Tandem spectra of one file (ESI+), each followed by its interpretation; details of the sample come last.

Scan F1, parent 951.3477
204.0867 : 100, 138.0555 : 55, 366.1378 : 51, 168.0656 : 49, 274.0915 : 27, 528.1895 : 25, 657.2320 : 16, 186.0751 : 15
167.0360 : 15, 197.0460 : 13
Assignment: Low-mass fragments fit 168.0656 C8H10NO3+, 138.0555 C7H8NO2+. Eluted at 0.2 min.

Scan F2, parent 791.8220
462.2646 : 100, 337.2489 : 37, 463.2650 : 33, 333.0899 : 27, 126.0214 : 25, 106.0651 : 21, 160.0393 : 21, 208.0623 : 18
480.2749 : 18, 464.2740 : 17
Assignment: Low-mass fragments fit 106.0651 C7H8N+. Eluted at 2.3 min.

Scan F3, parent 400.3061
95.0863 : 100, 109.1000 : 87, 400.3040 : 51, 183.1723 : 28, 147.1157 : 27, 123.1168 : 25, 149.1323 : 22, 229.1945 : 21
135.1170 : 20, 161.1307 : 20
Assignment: Ion formula probably C22H42NO5+. Confidence 0.54. Eluted at 3.0 min.

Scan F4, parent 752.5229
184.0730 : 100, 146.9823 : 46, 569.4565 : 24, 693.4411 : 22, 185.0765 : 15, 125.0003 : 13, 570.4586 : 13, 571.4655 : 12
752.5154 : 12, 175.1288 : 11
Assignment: Probably PC 34:5, C42H74NO8P, as [M+H]+. A better scan would help confirm this. Confidence 0.81. Eluted at 7.0 min.

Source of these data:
Organism or sample type: Mus musculus
Instrument: impact
Material: feces
Genotype: ApoE knockout
Project: ApoE-Knockout Mice Hypoxia Antibiotics
Tags: Fecal, Mouse, Hypoxia
Accession: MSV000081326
